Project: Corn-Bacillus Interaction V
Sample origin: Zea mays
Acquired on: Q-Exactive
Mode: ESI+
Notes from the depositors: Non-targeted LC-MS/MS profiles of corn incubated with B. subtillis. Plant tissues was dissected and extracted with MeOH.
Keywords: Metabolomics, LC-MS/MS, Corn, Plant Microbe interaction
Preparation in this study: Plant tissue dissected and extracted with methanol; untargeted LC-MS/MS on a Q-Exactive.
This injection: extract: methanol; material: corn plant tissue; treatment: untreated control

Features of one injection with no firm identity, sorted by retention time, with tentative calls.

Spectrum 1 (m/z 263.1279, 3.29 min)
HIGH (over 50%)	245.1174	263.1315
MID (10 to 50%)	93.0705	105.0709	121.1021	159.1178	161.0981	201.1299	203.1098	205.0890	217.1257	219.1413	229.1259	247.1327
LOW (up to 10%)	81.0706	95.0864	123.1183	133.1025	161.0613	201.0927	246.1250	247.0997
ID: Losses from the precursor: H2O to 245.1174. Candidate ion formulas, none certain: C15H19O4+ (score 0.96, explains 44%). Top candidate: [M+H]+ of C15H18O4. Under C15H19O4+: fragments: 245.1174 C15H17O3+, 159.1178 C12H15+, 121.1021 C9H13+, 105.0709 C8H9+, 95.0864 C7H11+, 93.0705 C7H9+, 81.0706 C6H9+.

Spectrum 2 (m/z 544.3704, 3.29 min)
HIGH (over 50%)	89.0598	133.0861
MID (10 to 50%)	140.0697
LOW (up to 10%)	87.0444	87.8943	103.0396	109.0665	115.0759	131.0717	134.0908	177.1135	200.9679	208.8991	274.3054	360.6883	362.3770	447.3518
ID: Likely formula C25H50O11 ([M+NH4]+, ion C25H54NO11+). Confidence 0.81.
Fragment ions: 87.0444 = C4H7O2+; 89.0598 = C4H9O2+; 133.0861 = C6H13O3+

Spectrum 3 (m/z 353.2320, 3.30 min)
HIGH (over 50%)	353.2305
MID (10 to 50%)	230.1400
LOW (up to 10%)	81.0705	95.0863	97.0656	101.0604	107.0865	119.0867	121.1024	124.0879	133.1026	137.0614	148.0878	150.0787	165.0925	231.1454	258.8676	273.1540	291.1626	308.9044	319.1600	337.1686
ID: Tentative composition C20H33O5+.

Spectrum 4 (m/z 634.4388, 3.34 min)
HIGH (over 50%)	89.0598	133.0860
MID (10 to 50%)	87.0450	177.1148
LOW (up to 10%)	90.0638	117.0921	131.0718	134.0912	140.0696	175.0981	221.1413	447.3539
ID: Tentative composition C29H64NO13+. Confidence 0.66.
Fragment ions: 87.0450 = C4H7O2+; 89.0598 = C4H9O2+; 133.0860 = C6H13O3+; 177.1148 = C11H15NO+•
Structure candidates for C29H60O13 [M+NH4]+, most likely first: 0.13 CC(CO)OCC(C)OCC(C)OCC(C)OCC(C)OCCOCCOCCOCCOCCOCCOCCO (in silico); 0.04 CCC(C)COCCOCCOCCOCCOCCOCCOCCOCCOCCOCCOCCOCCO; 0.83 not listed

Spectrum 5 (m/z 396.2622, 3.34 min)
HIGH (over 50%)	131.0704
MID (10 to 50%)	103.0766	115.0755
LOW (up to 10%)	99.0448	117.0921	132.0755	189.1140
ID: Tentative composition C18H38NO8+. Confidence 0.65.
Fragment ions: 115.0755 = C6H11O2+; 131.0704 = C6H11O3+

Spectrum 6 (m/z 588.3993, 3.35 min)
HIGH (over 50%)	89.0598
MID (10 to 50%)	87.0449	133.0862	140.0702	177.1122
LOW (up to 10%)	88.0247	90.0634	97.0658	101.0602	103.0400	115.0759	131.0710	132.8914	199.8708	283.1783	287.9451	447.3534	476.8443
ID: Likely formula C27H54O12 ([M+NH4]+, ion C27H58NO12+). Confidence 0.89.
Fragment ions: 87.0449 = C4H7O2+; 89.0598 = C4H9O2+; 97.0658 = C6H9O+; 115.0759 = C6H11O2+; 131.0710 = C6H11O3+; 133.0862 = C6H13O3+; 177.1122 = C8H17O4+
Structure candidates for C27H54O12 [M+NH4]+, most likely first: 0.19 CC(C)OCCOCCOCCOCCOCCOCCOCCOCCOCCOCC(=O)OC(C)(C)C; 0.81 not listed

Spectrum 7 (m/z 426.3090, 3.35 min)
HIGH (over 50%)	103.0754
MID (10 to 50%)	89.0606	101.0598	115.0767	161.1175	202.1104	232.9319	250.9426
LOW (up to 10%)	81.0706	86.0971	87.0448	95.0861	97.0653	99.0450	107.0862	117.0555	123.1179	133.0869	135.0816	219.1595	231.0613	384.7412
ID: Small ions: 161.1175 C8H17O3+, 117.0555 C5H9O3+, 107.0862 C8H11+, 101.0598 C5H9O2+, 99.0450 C5H7O2+, 89.0606 C4H9O2+, 87.0448 C4H7O2+, 81.0706 C6H9+.

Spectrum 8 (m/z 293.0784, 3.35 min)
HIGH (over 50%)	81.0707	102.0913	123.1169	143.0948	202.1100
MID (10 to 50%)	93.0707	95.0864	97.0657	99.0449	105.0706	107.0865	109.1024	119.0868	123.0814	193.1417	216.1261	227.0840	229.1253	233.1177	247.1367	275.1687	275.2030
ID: Small ions: 123.1169 C9H15+, 123.0814 C8H11O+, 107.0865 C8H11+, 105.0706 C8H9+, 99.0449 C5H7O2+, 97.0657 C6H9O+, 95.0864 C7H11+, 93.0707 C7H9+, 81.0707 C6H9+.

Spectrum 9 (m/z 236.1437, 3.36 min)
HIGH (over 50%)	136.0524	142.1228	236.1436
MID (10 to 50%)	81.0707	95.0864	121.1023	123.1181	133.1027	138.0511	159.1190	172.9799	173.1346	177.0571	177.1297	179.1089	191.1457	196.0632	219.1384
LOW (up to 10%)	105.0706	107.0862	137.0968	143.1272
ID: Small ions: 142.1228 C8H16NO+, 105.0706 C8H9+, 95.0864 C7H11+, 81.0707 C6H9+.

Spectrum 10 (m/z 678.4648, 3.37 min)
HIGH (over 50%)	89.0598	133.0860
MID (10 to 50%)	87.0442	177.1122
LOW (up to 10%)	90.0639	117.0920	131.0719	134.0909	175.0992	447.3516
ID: Likely formula C31H64O14 ([M+NH4]+, ion C31H68NO14+). A better scan would help confirm this. Confidence 0.88.
Fragment ions: 87.0442 = C4H7O2+; 89.0598 = C4H9O2+; 133.0860 = C6H13O3+; 177.1122 = C8H17O4+

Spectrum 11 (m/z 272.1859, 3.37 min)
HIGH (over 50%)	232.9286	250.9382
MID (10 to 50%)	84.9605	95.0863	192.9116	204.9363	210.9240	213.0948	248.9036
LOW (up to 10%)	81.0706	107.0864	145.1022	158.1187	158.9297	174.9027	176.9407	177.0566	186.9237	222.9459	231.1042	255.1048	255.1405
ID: Reads as inorganic or metal-containing ion. Confidence 0.80.

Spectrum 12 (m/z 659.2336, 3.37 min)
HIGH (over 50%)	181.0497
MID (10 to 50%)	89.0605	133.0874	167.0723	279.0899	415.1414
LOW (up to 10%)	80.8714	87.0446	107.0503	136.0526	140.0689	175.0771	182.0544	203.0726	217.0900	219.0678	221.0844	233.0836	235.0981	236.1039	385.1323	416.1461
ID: Likely formula C33H38O14 ([M+H]+, ion C33H39O14+). A better scan would help confirm this. Confidence 0.71.
Fragment ions: 87.0446 = C4H7O2+; 89.0605 = C4H9O2+; 181.0497 = C9H9O4+; 385.1323 = C14H25O12+; 415.1414 = C22H23O8+

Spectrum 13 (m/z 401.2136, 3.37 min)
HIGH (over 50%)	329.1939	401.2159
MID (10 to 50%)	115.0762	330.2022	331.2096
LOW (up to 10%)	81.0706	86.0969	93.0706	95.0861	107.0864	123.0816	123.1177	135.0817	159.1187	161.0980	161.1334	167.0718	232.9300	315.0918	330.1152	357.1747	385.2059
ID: Small ions: 115.0762 C6H11O2+, 107.0864 C8H11+, 95.0861 C7H11+, 93.0706 C7H9+, 86.0969 C5H12N+, 81.0706 C6H9+.

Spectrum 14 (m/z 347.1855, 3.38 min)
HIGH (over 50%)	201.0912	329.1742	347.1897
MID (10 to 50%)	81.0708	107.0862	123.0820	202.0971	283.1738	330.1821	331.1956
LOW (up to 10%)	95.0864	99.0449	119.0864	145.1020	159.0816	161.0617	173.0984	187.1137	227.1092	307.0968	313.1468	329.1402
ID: Losses from the precursor: H2O to 329.1742. Small ions: 145.1020 C11H13+, 119.0864 C9H11+, 107.0862 C8H11+, 99.0449 C5H7O2+, 95.0864 C7H11+, 81.0708 C6H9+.

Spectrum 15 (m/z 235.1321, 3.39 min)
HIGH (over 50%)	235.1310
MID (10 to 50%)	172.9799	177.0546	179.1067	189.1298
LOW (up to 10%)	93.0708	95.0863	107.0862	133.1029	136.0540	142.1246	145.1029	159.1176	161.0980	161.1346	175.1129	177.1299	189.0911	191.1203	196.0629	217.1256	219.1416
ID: Losses from the precursor: C2H6O to 189.0911. Small ions: 159.1176 C12H15+, 107.0862 C8H11+, 95.0863 C7H11+, 93.0708 C7H9+.

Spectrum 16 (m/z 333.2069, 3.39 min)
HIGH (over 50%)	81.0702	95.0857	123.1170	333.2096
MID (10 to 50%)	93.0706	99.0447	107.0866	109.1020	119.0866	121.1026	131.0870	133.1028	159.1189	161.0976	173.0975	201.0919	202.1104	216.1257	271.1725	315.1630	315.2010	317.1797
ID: Small ions: 123.1170 C9H15+, 109.1020 C8H13+, 99.0447 C5H7O2+, 95.0857 C7H11+, 93.0706 C7H9+, 81.0702 C6H9+.

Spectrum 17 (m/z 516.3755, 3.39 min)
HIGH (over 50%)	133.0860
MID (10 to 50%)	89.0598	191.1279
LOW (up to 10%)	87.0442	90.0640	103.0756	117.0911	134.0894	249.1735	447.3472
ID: Tentative composition C24H54NO10+. Confidence 0.75.
Fragment ions: 89.0598 = C4H9O2+; 117.0911 = C6H13O2+; 133.0860 = C6H13O3+; 191.1279 = C9H19O4+
Structure candidates for C24H50O10 [M+NH4]+, most likely first: 0.15 CC(CO)OCC(C)OCC(C)OCC(C)OCC(C)OCC(C)OCCOCCOCCO (in silico); 0.85 not listed

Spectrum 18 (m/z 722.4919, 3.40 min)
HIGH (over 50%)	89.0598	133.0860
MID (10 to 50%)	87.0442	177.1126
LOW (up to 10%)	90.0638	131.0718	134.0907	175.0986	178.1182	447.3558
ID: Small ions: 89.0598 C4H9O2+, 87.0442 C4H7O2+.

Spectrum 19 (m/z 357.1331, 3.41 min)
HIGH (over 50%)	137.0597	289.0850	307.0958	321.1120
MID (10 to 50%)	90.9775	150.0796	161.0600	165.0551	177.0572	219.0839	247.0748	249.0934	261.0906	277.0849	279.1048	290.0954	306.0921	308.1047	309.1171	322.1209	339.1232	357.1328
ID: Losses from the precursor: H2O to 339.1232, 2 H2O to 321.1120. Candidate ion formulas, none certain: C12H25N2O8S+ (score 0.21, explains 77%).

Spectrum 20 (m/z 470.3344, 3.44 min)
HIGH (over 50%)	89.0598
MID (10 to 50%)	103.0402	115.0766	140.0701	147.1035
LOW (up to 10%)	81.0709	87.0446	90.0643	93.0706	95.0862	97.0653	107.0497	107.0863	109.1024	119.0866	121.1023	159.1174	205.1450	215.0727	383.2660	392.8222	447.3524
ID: Small ions: 89.0598 C4H9O2+, 87.0446 C4H7O2+.

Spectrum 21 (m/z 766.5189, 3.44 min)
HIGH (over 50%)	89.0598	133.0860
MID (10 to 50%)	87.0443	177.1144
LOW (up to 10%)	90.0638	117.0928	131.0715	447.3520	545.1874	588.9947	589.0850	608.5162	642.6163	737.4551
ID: Tentative composition C35H76NO16+. Confidence 0.87.
Fragment ions: 87.0443 = C4H7O2+; 89.0598 = C4H9O2+; 133.0860 = C6H13O3+; 177.1144 = C11H15NO+•

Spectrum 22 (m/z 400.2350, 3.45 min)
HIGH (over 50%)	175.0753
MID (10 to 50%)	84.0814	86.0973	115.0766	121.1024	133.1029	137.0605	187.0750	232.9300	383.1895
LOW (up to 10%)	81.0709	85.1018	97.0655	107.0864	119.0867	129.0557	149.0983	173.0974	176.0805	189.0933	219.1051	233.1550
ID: Tentative composition C20H34NO7+. Confidence 0.65.
Fragment ions: 81.0709 = C6H9+; 85.1018 = C6H13+; 97.0655 = C6H9O+; 107.0864 = C8H11+; 129.0557 = C6H9O3+; 137.0605 = C8H9O2+; 175.0753 = C11H11O2+; 187.0750 = C12H11O2+; 233.1550 = C15H21O2+
